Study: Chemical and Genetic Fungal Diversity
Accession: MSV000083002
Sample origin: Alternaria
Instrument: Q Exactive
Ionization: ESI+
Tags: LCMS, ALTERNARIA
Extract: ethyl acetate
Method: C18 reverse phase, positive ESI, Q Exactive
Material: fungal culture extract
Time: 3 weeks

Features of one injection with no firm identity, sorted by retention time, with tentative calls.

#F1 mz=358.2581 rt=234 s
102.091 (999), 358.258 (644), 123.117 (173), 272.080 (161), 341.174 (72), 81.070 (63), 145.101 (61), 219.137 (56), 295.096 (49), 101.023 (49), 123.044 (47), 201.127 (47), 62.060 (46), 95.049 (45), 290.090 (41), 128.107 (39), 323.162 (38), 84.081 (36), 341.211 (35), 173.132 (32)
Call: Ion formula probably C19H36NO5+. A better scan would help confirm this. (p = 0.81).
Peak formulas, by exact mass: m/z 358.258 precursor | m/z 145.101 C11H13+ | m/z 123.117 C9H15+ | m/z 123.044 C7H7O2+ | m/z 102.091 C5H12NO+ | m/z 101.023 C4H5O3+ | m/z 95.049 C6H7O+ | m/z 81.070 C6H9+ | m/z 62.060 C2H8NO+

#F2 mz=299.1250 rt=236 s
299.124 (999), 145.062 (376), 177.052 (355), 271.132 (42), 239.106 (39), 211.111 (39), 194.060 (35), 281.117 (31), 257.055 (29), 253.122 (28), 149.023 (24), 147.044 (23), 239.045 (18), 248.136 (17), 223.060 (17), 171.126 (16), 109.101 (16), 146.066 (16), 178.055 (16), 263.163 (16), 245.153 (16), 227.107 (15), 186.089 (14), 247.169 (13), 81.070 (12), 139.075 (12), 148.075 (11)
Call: Ion C16H20NaO4+, likely [M+Na]+ of C16H20O4; structure open. (p = 0.80).
Peak formulas, by exact mass: m/z 299.124 precursor | m/z 239.106 C16H15O2+ | m/z 211.111 C15H15O+ | m/z 177.052 C8H10NaO3+ | m/z 149.023 C8H5O3+ | m/z 147.044 C9H7O2+ | m/z 145.062 C8H10NaO+ | m/z 109.101 C8H13+

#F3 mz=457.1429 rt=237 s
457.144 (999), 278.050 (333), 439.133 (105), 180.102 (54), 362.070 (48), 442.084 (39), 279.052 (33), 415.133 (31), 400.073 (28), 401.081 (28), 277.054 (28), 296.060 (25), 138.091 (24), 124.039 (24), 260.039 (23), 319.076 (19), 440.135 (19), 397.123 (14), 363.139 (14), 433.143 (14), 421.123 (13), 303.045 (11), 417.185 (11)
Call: Precursor loses H2O to 439.133. Small ions: 138.091 C8H12NO+, 124.039 C6H6NO2+.

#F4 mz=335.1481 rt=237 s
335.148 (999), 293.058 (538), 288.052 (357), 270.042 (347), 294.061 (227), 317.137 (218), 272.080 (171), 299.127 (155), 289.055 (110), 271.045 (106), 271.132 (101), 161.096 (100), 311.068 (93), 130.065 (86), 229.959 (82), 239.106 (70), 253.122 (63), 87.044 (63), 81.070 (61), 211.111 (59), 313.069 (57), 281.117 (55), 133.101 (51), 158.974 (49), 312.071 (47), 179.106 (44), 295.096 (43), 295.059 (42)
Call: Ion formula probably C18H23O6+. Much of the strong signal is not assigned to this ion.

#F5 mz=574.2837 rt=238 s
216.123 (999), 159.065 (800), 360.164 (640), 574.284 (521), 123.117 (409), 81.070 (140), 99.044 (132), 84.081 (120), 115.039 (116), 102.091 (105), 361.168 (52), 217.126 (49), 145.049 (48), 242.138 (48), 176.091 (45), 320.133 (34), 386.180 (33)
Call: Ion formula probably C27H44NO12+. (p = 0.78).
Peak formulas, by exact mass: m/z 574.284 precursor | m/z 360.164 C16H26NO8+ | m/z 242.138 C12H20NO4+ | m/z 216.123 C10H18NO4+ | m/z 176.091 C7H14NO4+ | m/z 159.065 C7H11O4+ | m/z 145.049 C6H9O4+ | m/z 123.117 C9H15+ | m/z 115.039 C5H7O3+ | m/z 102.091 C5H12NO+ | m/z 99.044 C5H7O2+ | m/z 84.081 C5H10N+ | m/z 81.070 C6H9+

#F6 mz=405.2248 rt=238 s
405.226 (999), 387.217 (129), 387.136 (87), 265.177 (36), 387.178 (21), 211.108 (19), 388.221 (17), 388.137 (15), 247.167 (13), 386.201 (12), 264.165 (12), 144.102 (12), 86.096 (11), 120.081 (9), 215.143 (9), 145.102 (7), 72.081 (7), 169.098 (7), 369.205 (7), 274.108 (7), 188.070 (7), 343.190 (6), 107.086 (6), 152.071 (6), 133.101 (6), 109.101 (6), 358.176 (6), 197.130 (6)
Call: Ion formula probably C21H34NaO6+. A better scan would help confirm this.

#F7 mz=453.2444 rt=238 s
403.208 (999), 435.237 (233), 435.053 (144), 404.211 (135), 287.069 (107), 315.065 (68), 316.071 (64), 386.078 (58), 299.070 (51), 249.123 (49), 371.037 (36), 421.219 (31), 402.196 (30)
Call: Candidate ion formulas, none certain: C22H38NaO8+ (25% of fragment height).

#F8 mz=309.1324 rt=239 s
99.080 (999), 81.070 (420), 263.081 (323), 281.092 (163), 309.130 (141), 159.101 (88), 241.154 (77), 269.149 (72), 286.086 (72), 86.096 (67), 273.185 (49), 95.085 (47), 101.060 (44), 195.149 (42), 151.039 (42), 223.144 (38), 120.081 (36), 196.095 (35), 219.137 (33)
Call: Ion C16H21O6+, likely [M+H]+ of C16H20O6; structure open. (p = 0.89).
Peak formulas, by exact mass: m/z 309.130 precursor | m/z 159.101 C8H15O3+ | m/z 151.039 C8H7O3+ | m/z 101.060 C5H9O2+ | m/z 99.080 C6H11O+ | m/z 95.085 C7H11+ | m/z 81.070 C6H9+
Candidates for C16H20O6 [M+H]+, with the chance of each: Curvulone C, CC1CCCC(CC(=O)c2c(O)cc(O)cc2CC(=O)O)O1: 0.16 | 11-Hydroxycurvularin, CC1CCCC(O)CC(=O)c2c(O)cc(O)cc2CC(=O)O1: 0.11 | CC1CCCC(CC(O)C2OC(=O)c3c(O)cc(O)cc32)O1: 0.05 | none of these: 0.68
